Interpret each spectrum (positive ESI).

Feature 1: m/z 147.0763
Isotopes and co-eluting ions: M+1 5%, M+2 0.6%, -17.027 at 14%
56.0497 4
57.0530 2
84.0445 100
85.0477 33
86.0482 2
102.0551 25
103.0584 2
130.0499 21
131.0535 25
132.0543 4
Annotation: [M+H]+ of C5H10N2O3, probably Glutamine, NC(=O)CCC(N)C(=O)O. (p = 0.88). Elutes at 15.0 min. Energy setting: 53.
Peak formulas, by exact mass: 130.0499: C5H8NO3+ (NH3 lost) | 102.0551: C4H8NO2+ (CH3NO lost) | 84.0445: C4H6NO+ (CH5NO2 lost)
Chance of each structure for C5H10N2O3 [M+H]+: Glutamine, NC(=O)CCC(N)C(=O)O: 88% | none of these: 12%

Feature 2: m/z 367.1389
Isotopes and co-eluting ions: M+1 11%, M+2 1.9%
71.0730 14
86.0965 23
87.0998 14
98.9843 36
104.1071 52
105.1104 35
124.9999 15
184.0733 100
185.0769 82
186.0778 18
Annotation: Tentative composition C10H29N2O8P2+. (p = 0.58). Elutes at 14.9 min. Energy setting: 53.
Peak formulas, by exact mass: 184.0733: C5H15NO4P+ | 124.9999: C2H6O4P+ | 104.1071: C5H14NO+ | 98.9843: H4O4P+ | 86.0965: C5H12N+

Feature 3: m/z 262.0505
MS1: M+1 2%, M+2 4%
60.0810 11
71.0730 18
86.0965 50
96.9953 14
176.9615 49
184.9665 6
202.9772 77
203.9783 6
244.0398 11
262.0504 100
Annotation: Neutral losses: H2O to 244.0398, C3H9N to 202.9772. Low-mass fragments fit 60.0810 C3H10N+. Tentative formulas, best first: C6H17NO6PS+ (71% of fragment height). Elutes at 15.0 min. Energy setting: 53.

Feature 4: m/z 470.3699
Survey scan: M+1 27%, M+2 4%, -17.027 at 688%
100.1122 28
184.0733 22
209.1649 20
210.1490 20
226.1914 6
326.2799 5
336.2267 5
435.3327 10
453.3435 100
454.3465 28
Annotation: Tentative composition C24H48N5O4+. This spectrum alone may not be enough to confirm it. (p = 0.66). Elutes at 14.8 min. Energy setting: 53.
Peak formulas, by exact mass: 453.3435: C24H45N4O4+ (NH3 lost) | 435.3327: C24H43N4O3+ (H2O + NH3 lost) | 326.2799: C18H36N3O2+ | 226.1914: C12H24N3O+ | 210.1490: C12H20NO2+ | 209.1649: C12H21N2O+ | 184.0733: C9H12O4+• | 100.1122: C6H14N+

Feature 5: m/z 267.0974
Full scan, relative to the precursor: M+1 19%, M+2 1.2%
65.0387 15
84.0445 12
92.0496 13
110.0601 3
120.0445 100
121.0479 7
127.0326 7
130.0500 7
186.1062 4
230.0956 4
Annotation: Tentatively 2-[(4-amino-4-carboxybutanoyl)amino]benzoic acid, NC(CCC(=O)Nc1ccccc1C(=O)O)C(=O)O (C12H14N2O5, [M+H]+). (p = 0.58). Elutes at 14.9 min. Energy setting: 53.
Peak formulas, by exact mass: 130.0500: C5H8NO3+ | 120.0445: C7H6NO+ | 92.0496: C6H6N+ | 84.0445: C4H6NO+ | 65.0387: C5H5+
Chance of each structure for C12H14N2O5 [M+H]+: 2-[(4-amino-4-carboxybutanoyl)amino]benzoic acid, NC(CCC(=O)Nc1ccccc1C(=O)O)C(=O)O: 58% | none of these: 42%

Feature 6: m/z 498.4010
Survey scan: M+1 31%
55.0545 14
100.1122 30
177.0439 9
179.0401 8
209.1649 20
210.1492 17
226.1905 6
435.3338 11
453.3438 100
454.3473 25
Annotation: Tentative composition C25H56NO8+. This spectrum alone may not be enough to confirm it. (p = 0.62). Elutes at 14.9 min. Energy setting: 53.
Peak formulas, by exact mass: 453.3438: C23H49O8+ (C2H7N lost) | 210.1492: C12H20NO2+ | 55.0545: C4H7+

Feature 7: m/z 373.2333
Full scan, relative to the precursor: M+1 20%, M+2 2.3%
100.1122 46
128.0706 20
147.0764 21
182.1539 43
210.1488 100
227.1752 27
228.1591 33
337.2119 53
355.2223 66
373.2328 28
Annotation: [M+H]+ of C18H32N2O6, probably O=C(O)CCCCC(=O)NCCCCCCNC(=O)CCCCC(=O)O. (p = 0.76). Elutes at 15.0 min. Energy setting: 53.
Peak formulas, by exact mass: 373.2328: precursor | 355.2223: C18H31N2O5+ (H2O lost) | 337.2119: C18H29N2O4+ (2 H2O lost) | 228.1591: C12H22NO3+ (*CCCCCCNC(=O)CCCCC(=O)O) | 227.1752: C12H23N2O2+ | 210.1488: C12H20NO2+ | 182.1539: C11H20NO+ | 147.0764: C5H11N2O3+ | 128.0706: C6H10NO2+ | 100.1122: C6H14N+
Chance of each structure for C18H32N2O6 [M+H]+: O=C(O)CCCCC(=O)NCCCCCCNC(=O)CCCCC(=O)O: 76% | none of these: 24%

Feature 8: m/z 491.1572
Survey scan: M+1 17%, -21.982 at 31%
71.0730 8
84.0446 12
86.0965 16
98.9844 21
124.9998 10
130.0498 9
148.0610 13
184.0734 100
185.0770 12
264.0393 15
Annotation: Low-mass fragments fit 148.0610 C5H10NO4+, 130.0498 C5H8NO3+, 86.0965 C5H12N+, 84.0446 C4H6NO+. Elutes at 15.1 min. Energy setting: 53.

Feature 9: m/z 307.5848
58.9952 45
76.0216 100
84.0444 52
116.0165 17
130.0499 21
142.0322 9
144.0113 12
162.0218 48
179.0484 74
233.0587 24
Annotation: Low-mass fragments fit 84.0444 C4H6NO+. Possible markers: 84.0444 (glutamate or glutamine fragment). The spectrum may be mixed. Elutes at 14.8 min. Energy setting: 53.

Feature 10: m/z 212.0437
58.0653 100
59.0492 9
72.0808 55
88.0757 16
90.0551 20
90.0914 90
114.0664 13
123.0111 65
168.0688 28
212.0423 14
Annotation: [M+H]+ of C4H10N3O5P; probably Phosphocreatine, CN(CC(=O)O)C(=N)NP(=O)(O)O or a near isomer. (p = 0.74) The spectrum may be mixed. Elutes at 15.0 min. Energy setting: 53.
Peak formulas, by exact mass: 212.0423: precursor | 114.0664: C4H8N3O+ (H3PO4 lost) | 90.0551: C3H8NO2+ | 88.0757: C4H10NO+ | 72.0808: C4H10N+ | 59.0492: C3H7O+ | 58.0653: C3H8N+
Chance of each structure for C4H10N3O5P [M+H]+: Phosphocreatine, CN(CC(=O)O)C(=N)NP(=O)(O)O: 43% | none of these: 57%

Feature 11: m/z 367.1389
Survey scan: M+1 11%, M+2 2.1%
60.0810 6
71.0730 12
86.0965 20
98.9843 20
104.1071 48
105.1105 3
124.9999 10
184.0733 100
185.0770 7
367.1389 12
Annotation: Tentative composition C10H29N2O8P2+. (p = 0.58). Elutes at 14.9 min. Energy setting: 53.
Peak formulas, by exact mass: 367.1389: precursor | 184.0733: C5H15NO4P+ | 124.9999: C2H6O4P+ | 104.1071: C5H14NO+ | 98.9843: H4O4P+ | 86.0965: C5H12N+ | 60.0810: C3H10N+

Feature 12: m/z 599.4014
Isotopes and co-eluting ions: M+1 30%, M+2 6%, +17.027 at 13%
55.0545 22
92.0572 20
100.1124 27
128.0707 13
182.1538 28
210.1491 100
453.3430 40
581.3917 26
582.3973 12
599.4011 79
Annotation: Neutral losses: H2O to 581.3917, C6H10O4 to 453.3430. Low-mass fragments fit 128.0707 C6H10NO2+, 100.1124 C6H14N+, 55.0545 C4H7+. Tentative formulas, best first: C30H55N4O8+ (87% of fragment height). Elutes at 15.0 min. Energy setting: 53.

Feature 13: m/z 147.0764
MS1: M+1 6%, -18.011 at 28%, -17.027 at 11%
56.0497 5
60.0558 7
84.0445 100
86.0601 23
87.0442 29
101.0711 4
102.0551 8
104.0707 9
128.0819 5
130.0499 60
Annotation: [M+H]+ of C5H10N2O3, probably Glutamine, NC(=O)CCC(N)C(=O)O. Likely class: Carboxylic acids and derivatives. (p = 0.85). Elutes at 14.8 min. Energy setting: 53.
Peak formulas, by exact mass: 130.0499: C5H8NO3+ (NH3 lost) | 104.0707: C4H10NO2+ (HNCO lost) | 102.0551: C4H8NO2+ (CH3NO lost) | 101.0711: C4H9N2O+ (CH2O2 lost) | 87.0442: C4H7O2+ (CH4N2O lost) | 86.0601: C4H8NO+ (CH3NO2 lost) | 84.0445: C4H6NO+ (CH5NO2 lost) | 56.0497: C3H6N+ (C2H5NO3 lost)
Chance of each structure for C5H10N2O3 [M+H]+: Glutamine, NC(=O)CCC(N)C(=O)O: 85% | none of these: 15%

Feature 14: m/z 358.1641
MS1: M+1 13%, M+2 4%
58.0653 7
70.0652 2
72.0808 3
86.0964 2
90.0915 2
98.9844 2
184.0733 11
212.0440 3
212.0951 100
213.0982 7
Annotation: Low-mass fragments fit 58.0653 C3H8N+. Elutes at 14.9 min. Energy setting: 53.

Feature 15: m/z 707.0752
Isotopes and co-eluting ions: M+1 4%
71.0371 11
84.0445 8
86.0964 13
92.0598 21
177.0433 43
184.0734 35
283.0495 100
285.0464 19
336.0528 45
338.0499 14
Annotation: Low-mass fragments fit 86.0964 C5H12N+, 84.0445 C4H6NO+. Elutes at 14.7 min. Energy setting: 53.

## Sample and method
MS platform: Thermo Q Exactive Orbitrap
Method: MS/MS positive mode
Run type: pooled QC
Sample metadata: chromatography: HILIC; SeQuant ZIC-pHILIC (150 x 4.2 mm, 5 um); material: Cultured cells
Dataset: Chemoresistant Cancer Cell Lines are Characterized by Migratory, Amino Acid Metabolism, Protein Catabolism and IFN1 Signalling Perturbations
